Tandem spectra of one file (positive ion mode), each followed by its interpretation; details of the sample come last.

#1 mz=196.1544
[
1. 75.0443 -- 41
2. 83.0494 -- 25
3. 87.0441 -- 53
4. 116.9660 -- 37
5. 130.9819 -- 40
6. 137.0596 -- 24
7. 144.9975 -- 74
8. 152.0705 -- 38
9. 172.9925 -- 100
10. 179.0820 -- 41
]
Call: Tentative composition C8H22NO4+. The call may need more than this one scan. Some main peaks are unassigned, so the spectrum may be mixed. Eluted at 55 s.

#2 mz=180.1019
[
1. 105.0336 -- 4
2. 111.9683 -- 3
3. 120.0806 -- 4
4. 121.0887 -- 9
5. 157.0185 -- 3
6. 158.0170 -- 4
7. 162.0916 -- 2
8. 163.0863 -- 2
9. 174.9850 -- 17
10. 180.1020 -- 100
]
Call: C10H14NO2+; most likely C10H13NO2 as [M+H]+. No structure assigned. Eluted at 56 s.

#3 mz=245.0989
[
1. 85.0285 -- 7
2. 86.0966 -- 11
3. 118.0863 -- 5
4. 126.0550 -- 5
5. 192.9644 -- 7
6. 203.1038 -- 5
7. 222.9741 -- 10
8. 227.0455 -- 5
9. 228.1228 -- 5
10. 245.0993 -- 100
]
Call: No formula scored well. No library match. Eluted at 56 s.

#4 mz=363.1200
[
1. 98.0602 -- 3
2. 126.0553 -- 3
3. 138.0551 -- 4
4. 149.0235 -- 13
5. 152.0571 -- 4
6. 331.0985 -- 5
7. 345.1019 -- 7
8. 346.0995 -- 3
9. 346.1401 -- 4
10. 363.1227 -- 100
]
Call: No formula scored well. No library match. Eluted at 57 s.

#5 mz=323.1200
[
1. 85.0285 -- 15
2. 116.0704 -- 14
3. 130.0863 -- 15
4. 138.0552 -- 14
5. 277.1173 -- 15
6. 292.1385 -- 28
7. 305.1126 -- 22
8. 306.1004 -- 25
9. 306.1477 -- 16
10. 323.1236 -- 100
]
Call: Fragments with one fitting formula: 116.0704 C5H10NO2+, 85.0285 C4H5O2+. No formula scored well. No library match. Eluted at 57 s.

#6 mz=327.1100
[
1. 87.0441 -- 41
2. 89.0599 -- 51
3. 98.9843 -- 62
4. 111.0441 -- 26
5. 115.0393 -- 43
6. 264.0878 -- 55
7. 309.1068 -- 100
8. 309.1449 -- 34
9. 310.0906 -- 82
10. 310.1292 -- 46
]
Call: Fragments with one fitting formula: 115.0393 C5H7O3+, 89.0599 C4H9O2+, 87.0441 C4H7O2+. Often a marker: 89.0599 (polyethylene glycol unit); isomers are possible. No formula scored well. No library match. Eluted at 57 s.

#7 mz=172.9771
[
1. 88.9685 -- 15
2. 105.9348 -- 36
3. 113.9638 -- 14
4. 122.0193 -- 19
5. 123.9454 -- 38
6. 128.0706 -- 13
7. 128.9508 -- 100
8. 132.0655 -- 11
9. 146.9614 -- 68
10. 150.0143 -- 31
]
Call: Reads as inorganic or metal-containing ion. Confidence 0.80. Eluted at 58 s.

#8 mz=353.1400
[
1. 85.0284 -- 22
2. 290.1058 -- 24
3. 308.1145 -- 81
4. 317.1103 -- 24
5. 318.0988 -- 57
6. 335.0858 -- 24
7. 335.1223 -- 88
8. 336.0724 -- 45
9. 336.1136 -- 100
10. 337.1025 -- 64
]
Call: Mass differences fit NH3 to 336.1136. Fragments with one fitting formula: 85.0284 C4H5O2+. No formula scored well. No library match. Eluted at 59 s.

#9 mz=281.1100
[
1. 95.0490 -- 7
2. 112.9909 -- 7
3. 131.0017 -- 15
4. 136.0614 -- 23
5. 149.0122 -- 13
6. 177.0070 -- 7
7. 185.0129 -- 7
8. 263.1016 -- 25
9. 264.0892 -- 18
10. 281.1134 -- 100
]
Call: No formula scored well. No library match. Eluted at 59 s.

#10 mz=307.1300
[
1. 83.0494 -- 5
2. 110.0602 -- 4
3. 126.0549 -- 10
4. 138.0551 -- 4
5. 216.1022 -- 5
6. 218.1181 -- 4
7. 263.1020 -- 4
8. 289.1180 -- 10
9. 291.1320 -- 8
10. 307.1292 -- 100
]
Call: No formula scored well. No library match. Eluted at 60 s.

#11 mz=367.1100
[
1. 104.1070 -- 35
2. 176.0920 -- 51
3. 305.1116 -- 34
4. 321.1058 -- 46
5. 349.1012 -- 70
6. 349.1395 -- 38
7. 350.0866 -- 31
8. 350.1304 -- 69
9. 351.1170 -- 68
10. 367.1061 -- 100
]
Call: Reads as metal adduct ion. Confidence 0.55. Eluted at 62 s.

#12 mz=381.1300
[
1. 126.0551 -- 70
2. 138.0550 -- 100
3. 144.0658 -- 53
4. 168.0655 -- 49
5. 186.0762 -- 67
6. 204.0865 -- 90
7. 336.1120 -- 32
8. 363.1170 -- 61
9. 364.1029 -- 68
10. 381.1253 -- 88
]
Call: Mass differences fit NH3 to 364.1029. Tentative formulas, best first: C17H21N2O8+ 0.70. The first would be C17H20N2O8 as [M+H]+. Under C17H21N2O8+: peaks explained: 364.1029 C17H18NO8+, 363.1170 C17H19N2O7+, 204.0865 C8H14NO5+, 186.0762 C8H12NO4+, 168.0655 C8H10NO3+, 144.0658 C6H10NO3+, 138.0550 C7H8NO2+, 126.0551 C6H8NO2+. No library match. Eluted at 63 s.

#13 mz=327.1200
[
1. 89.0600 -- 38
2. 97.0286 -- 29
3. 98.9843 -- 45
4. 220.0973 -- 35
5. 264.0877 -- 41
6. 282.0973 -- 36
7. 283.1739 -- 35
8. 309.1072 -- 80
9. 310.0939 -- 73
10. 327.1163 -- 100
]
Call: Mass differences fit NH3 to 310.0939, CH3NO to 282.0973. Fragments with one fitting formula: 89.0600 C4H9O2+. Often a marker: 89.0600 (polyethylene glycol unit); isomers are possible. No formula scored well. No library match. Eluted at 63 s.

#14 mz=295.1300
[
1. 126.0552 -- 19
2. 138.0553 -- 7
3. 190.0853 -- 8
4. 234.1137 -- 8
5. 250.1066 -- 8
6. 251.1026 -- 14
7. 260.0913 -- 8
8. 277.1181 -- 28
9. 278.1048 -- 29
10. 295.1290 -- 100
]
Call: Tentative composition C14H19N2O5+. This scan alone may not settle the call. Confidence 0.75. Eluted at 63 s.
Peaks: 295.1290 = precursor; 277.1181 = C14H17N2O4+; 260.0913 = C14H14NO4+; 251.1026 = C12H15N2O4+; 250.1066 = C13H16NO4+; 234.1137 = C13H16NO3+; 190.0853 = C11H12NO2+; 138.0553 = C7H8NO2+; 126.0552 = C6H8NO2+

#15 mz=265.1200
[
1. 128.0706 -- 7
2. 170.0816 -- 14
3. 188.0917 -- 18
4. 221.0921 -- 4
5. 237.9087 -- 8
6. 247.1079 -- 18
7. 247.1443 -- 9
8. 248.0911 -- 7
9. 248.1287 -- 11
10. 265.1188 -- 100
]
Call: C13H17N2O4+; most likely C13H16N2O4 as [M+H]+. No structure assigned. Confidence 0.70. Eluted at 63 s.
Peaks: 265.1188 = precursor; 248.0911 = C13H14NO4+; 247.1079 = C13H15N2O3+; 221.0921 = C11H13N2O3+; 188.0917 = C8H14NO4+; 170.0816 = C8H12NO3+; 128.0706 = C6H10NO2+

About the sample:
Source given for the study: environmental samples
MS platform: Q Exactive
Preparation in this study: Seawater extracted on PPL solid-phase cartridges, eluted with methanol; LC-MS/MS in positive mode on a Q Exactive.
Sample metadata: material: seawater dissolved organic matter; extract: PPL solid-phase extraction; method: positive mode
Study: Marine DOM Hawaii K-Bay Survey
MassIVE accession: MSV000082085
